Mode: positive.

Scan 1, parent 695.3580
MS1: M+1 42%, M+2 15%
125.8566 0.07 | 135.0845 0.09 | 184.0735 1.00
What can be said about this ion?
Best ion formula, uncertain: C35H57N2O8P2+. Another ion of the same compound would help confirm this. Estimated probability 0.63. Eluted at 3.8 min. CE 30.
Annotated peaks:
- 184.0735: C5H15NO4P+

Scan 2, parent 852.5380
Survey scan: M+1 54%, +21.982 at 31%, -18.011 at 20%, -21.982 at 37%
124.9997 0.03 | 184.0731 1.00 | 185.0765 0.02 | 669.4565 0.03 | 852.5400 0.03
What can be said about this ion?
Best ion formula, uncertain: C46H79NO11P+. Estimated probability 0.81. Eluted at 3.8 min. CE 30.
Annotated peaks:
- 184.0731: C5H15NO4P+
- 852.5400: C46H79NO11P+ (precursor)

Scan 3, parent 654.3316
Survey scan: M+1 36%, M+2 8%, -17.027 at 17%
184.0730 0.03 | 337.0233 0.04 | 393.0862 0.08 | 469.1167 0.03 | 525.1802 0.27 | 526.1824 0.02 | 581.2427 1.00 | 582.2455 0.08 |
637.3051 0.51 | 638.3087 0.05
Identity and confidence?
[M+NH4]+ of C33H50O8P2; a weak lead is CC(C)(C)c1ccc(OP2(=O)OCC3(CO2)COP(=O)(Oc2ccc(C(C)(C)C)cc2C(C)(C)C)OC3)c(C(C)(C)C)c1 or something close to it. A better scan would help confirm this. Estimated probability 0.51. Eluted at 3.8 min. CE 30.
Annotated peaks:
- 337.0233: C11H15O8P2+
- 393.0862: C15H23O8P2+
- 525.1802: C25H35O8P2+
- 581.2427: C29H43O8P2+ (C4H11N lost)
- 637.3051: C33H51O8P2+ (NH3 lost)
Ranked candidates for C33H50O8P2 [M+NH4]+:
- 0.36 CC(C)(C)c1ccc(OP2(=O)OCC3(CO2)COP(=O)(Oc2ccc(C(C)(C)C)cc2C(C)(C)C)OC3)c(C(C)(C)C)c1
- 0.05 CC(C)(C)c1cccc(C(C)(C)C)c1OP1(=O)OCC2(CO1)COP(=O)(Oc1c(C(C)(C)C)cccc1C(C)(C)C)OC2 (in silico)
- 0.59 not listed

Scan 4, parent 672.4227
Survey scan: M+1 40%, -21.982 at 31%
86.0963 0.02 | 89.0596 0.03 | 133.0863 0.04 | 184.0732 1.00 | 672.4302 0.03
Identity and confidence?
C35H63NO9P+; most likely C35H62NO9P as [M+H]+. No structure assigned. Class: Glycerophospholipids. Estimated probability 0.85. Eluted at 3.8 min. CE 30.
Annotated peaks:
- 184.0732: C5H15NO4P+
- 672.4302: C35H63NO9P+ (precursor)

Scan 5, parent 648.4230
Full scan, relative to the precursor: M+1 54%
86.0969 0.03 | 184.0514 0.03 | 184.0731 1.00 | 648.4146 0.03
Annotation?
Best ion formula, uncertain: C33H63NO9P+. Class: Glycerophospholipids. A better scan would help confirm this. Estimated probability 0.74. Eluted at 3.8 min. CE 30.
Annotated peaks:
- 184.0731: C5H15NO4P+

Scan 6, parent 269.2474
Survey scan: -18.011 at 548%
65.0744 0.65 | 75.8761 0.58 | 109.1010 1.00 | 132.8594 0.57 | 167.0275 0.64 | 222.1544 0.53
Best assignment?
Best ion formula, uncertain: C17H33O2+. A better scan would help confirm this. Much of the strong signal is not assigned to this ion. Eluted at 3.8 min. CE 30.

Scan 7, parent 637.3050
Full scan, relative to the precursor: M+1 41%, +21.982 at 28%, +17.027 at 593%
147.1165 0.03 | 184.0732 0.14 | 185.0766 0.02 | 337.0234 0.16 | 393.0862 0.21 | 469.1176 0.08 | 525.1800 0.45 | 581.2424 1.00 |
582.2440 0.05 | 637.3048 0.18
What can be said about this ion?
Best ion formula, uncertain: C33H51O8P2+. Estimated probability 0.58. Eluted at 3.8 min. CE 30.
Annotated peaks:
- 184.0732: C9H12O4+•
- 337.0234: C11H15O8P2+
- 393.0862: C15H23O8P2+
- 469.1176: C21H27O8P2+
- 525.1800: C25H35O8P2+
- 581.2424: C29H43O8P2+ (C4H8 lost)
- 637.3048: C33H51O8P2+ (precursor)
Ranked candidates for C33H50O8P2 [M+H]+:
- 0.47 CC(C)(C)c1ccc(OP2(=O)OCC3(CO2)COP(=O)(Oc2ccc(C(C)(C)C)cc2C(C)(C)C)OC3)c(C(C)(C)C)c1
- 0.53 not listed

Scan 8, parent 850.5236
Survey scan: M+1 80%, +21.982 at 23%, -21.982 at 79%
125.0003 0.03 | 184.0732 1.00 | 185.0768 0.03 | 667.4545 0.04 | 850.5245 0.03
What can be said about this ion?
Best ion formula, uncertain: C46H77NO11P+. Estimated probability 0.82. Eluted at 3.8 min. CE 30.
Annotated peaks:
- 184.0732: C5H15NO4P+
- 850.5245: C46H77NO11P+ (precursor)

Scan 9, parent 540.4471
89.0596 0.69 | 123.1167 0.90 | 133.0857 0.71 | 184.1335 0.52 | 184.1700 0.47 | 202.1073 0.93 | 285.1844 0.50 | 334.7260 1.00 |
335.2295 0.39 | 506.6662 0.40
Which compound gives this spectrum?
Ion formula C28H62NO8+; adduct and structure open. A better scan would help confirm this. The spectrum may be mixed. Eluted at 3.8 min. CE 30.

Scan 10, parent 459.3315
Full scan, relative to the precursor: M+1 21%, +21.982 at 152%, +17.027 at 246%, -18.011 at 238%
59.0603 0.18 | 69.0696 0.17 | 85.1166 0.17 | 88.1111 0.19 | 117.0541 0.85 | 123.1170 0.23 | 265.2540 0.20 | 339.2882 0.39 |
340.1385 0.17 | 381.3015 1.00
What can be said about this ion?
Ion formula C25H47O7+; adduct and structure open. Another ion of the same compound would help confirm this. Eluted at 3.8 min. CE 30.

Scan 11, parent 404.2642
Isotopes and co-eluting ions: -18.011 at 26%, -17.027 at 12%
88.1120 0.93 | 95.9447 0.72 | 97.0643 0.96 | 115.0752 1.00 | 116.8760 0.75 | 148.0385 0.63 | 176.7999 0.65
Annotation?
Best ion formula, uncertain: C20H38NO7+. A better scan would help confirm this. Estimated probability 0.82. Eluted at 3.8 min. CE 30.
Annotated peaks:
- 88.1120: C5H14N+
- 97.0643: C6H9O+
- 115.0752: C6H11O2+
- 148.0385: C8H6NO2+

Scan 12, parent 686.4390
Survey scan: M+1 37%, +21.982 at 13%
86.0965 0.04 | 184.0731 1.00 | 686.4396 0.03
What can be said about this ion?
Probably PS O-30:4, C36H64NO9P, as [M+H]+. Estimated probability 0.85. Eluted at 3.8 min. CE 30.
Annotated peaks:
- 184.0731: C5H15NO4P+
- 686.4396: C36H65NO9P+ (precursor)

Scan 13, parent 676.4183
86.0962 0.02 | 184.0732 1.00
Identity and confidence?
Probably PC 26:3;O2, C34H62NO10P, as [M+H]+. Estimated probability 0.87. The spectrum may be mixed. Eluted at 3.8 min. CE 30.
Annotated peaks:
- 184.0732: C5H15NO4P+

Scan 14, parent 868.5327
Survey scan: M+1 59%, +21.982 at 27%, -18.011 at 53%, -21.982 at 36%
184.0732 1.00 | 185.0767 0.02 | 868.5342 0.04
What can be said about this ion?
Best ion formula, uncertain: C46H79NO12P+. Estimated probability 0.69. Eluted at 3.8 min. CE 30.
Annotated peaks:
- 184.0732: C5H15NO4P+
- 868.5342: C46H79NO12P+ (precursor)

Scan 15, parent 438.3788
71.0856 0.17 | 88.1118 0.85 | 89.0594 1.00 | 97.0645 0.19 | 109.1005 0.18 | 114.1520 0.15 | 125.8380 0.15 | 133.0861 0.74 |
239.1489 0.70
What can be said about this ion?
Best ion formula, uncertain: C23H52NO6+. Estimated probability 0.69. The spectrum may be mixed. Eluted at 3.8 min. CE 30.
Annotated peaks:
- 71.0856: C5H11+
- 97.0645: C6H9O+
- 109.1005: C8H13+
- 239.1489: C10H23O6+

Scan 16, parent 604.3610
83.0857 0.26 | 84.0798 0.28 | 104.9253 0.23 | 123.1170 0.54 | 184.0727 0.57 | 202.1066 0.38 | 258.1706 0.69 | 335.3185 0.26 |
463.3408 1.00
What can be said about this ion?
Best ion formula, uncertain: C30H55NO9P+. The call may need more than this one scan. Estimated probability 0.79. Eluted at 3.8 min. CE 30.
Annotated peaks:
- 83.0857: C6H11+
- 84.0798: C5H10N+
- 123.1170: C9H15+
- 184.0727: C5H15NO4P+
- 202.1066: C9H16NO4+
- 463.3408: C28H47O5+

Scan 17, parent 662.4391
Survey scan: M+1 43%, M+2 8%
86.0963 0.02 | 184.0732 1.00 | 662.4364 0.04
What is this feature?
Probably PS O-28:2, C34H64NO9P, as [M+H]+. Estimated probability 0.74. Eluted at 3.8 min. CE 30.
Annotated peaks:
- 184.0732: C5H15NO4P+
- 662.4364: C34H65NO9P+ (precursor)

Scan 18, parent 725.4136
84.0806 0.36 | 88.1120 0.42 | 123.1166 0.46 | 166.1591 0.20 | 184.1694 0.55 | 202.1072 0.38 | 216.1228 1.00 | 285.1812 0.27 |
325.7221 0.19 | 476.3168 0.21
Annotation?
By mass alone: 166.1591 C11H20N+, 123.1166 C9H15+, 88.1120 C5H14N+, 84.0806 C5H10N+. Possible markers: 84.0806 (lysine or pipecolate immonium). Candidate ion formulas, none certain: C42H58N2NaO7+ (81% of fragment height). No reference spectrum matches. The spectrum may be mixed. Eluted at 3.8 min. CE 30.

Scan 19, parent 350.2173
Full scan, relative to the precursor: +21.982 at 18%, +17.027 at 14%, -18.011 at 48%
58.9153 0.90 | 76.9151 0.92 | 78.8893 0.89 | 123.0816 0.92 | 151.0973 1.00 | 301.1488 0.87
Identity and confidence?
Best ion formula, uncertain: C16H32NO7+. A better scan would help confirm this. Much of the strong signal is not assigned to this ion. Eluted at 3.8 min. CE 30.

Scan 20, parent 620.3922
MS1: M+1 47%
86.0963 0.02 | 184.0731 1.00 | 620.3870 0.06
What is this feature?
Best ion formula, uncertain: C31H59NO9P+. Eluted at 3.8 min. CE 30.
Annotated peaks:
- 184.0731: C5H15NO4P+
- 620.3870: C31H59NO9P+ (precursor)

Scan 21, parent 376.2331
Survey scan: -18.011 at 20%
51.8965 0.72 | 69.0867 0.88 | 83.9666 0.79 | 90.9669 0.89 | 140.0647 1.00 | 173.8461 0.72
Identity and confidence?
Best ion formula, uncertain: C18H34NO7+. A better scan would help confirm this. Much of the strong signal is not assigned to this ion. Eluted at 3.8 min. CE 30.

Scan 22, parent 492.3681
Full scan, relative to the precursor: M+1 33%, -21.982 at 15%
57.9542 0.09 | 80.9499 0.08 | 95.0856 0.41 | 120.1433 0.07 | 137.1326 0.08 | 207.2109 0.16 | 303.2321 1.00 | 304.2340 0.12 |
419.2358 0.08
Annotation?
Best ion formula, uncertain: C29H50NO5+. Estimated probability 0.77. Eluted at 3.8 min. CE 30.
Annotated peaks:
- 95.0856: C7H11+
- 137.1326: C10H17+
- 207.2109: C15H27+
- 303.2321: C20H31O2+

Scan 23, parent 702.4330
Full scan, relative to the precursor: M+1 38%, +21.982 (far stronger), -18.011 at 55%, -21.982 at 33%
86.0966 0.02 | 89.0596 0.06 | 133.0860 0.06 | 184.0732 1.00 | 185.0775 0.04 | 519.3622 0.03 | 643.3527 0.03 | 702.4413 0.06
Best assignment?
A weak lead: PS 30:3, C36H64NO10P, [M+H]+. Estimated probability 0.54. Eluted at 3.8 min. CE 30.
Annotated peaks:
- 184.0732: C5H15NO4P+
- 702.4413: C36H65NO10P+ (precursor)

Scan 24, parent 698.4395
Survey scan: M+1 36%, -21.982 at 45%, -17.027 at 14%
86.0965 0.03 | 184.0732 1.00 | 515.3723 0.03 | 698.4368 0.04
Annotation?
No formula scored well. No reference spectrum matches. Eluted at 3.8 min. CE 30.

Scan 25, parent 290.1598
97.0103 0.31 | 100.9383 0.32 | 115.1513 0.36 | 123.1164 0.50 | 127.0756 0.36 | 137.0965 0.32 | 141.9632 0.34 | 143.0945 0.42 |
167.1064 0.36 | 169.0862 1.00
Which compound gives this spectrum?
Ion formula C13H24NO6+; adduct and structure open. A better scan would help confirm this. Estimated probability 0.95. The spectrum may be mixed. Eluted at 3.8 min. CE 30.
Annotated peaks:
- 123.1164: C9H15+
- 127.0756: C7H11O2+
- 137.0965: C9H13O+
- 167.1064: C10H15O2+
- 169.0862: C9H13O3+

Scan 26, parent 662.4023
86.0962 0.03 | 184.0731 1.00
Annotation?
C33H61NO10P+; most likely C33H60NO10P as [M+H]+. No structure assigned. Class: Glycerophospholipids. Estimated probability 0.90. The spectrum may be mixed. Eluted at 3.8 min. CE 30.
Annotated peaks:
- 184.0731: C5H15NO4P+

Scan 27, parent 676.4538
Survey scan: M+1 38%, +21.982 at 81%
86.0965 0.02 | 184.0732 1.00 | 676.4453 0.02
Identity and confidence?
Best ion formula, uncertain: C35H67NO9P+. Eluted at 3.8 min. CE 30.
Annotated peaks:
- 184.0732: C5H15NO4P+

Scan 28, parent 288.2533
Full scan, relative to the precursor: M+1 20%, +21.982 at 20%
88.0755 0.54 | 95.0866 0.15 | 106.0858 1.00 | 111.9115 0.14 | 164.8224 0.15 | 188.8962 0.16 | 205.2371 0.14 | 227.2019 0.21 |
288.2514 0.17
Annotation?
[M+H]+ of C16H33NO3; a weak lead is Lauryl diethanolamide, CCCCCCCCCCCC(=O)N(CCO)CCO or something close to it. A better scan would help confirm this. Estimated probability 0.52. Eluted at 3.8 min. CE 30.
Annotated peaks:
- 88.0755: C4H10NO+
- 106.0858: C4H12NO2+
- 288.2514: C16H34NO3+ (precursor)
Ranked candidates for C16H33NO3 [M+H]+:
- 0.52 Lauryl diethanolamide, CCCCCCCCCCCC(=O)N(CCO)CCO
- 0.48 not listed

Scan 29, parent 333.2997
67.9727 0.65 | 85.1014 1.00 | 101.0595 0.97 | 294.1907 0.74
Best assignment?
[M+H]+ of C19H40O4; a weak lead is 2-[2-(2-tridecoxyethoxy)ethoxy]ethanol, CCCCCCCCCCCCCOCCOCCOCCO or something close to it. A better scan would help confirm this. Estimated probability 0.59. The spectrum may be mixed. Eluted at 3.8 min. CE 30.
Annotated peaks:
- 85.1014: C6H13+
- 101.0595: C5H9O2+
Ranked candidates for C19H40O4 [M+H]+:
- 0.59 2-[2-(2-tridecoxyethoxy)ethoxy]ethanol, CCCCCCCCCCCCCOCCOCCOCCO
- 0.06 1-[2-[2-(2-pentoxyethoxy)ethoxy]ethoxy]octane, CCCCCCCCOCCOCCOCCOCCCCC
- 0.35 not listed

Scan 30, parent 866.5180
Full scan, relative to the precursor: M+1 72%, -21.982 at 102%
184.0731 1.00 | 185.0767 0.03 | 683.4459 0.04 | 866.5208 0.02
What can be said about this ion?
Best ion formula, uncertain: C46H77NO12P+. Estimated probability 0.62. Eluted at 3.8 min. CE 30.
Annotated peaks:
- 184.0731: C5H15NO4P+
- 866.5208: C46H77NO12P+ (precursor)
Ranked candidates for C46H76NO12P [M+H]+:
- 0.22 CCC=CCC(O)C=CC=CC=CC=CC(O)C(O)CCCC(=O)OCC(COP(=O)([O-])OCC[N+](C)(C)C)OC(=O)CCCCCCCCc1oc(CCC)c(C)c1C
- 0.20 CCC=CCC(O)C=CC=CC=CC=CC(O)C(O)CCCC(=O)OC(COC(=O)CCCCCCCCc1oc(CCC)c(C)c1C)COP(=O)([O-])OCC[N+](C)(C)C
- 0.58 not listed

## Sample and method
Source: Caenorhabditis elegans
Acquired on: Thermo Orbitrap ID-X Tribrid
Material: whole worms (day 1 adults)
Genotype: osm-8(dr170) mutant
Method: positive mode lipidomics, C18
Time: day 1 adult
Medium: NGM plates with OP50, 51 mM NaCl
Sample metadata: sample source: C.Elegans tissue
Study: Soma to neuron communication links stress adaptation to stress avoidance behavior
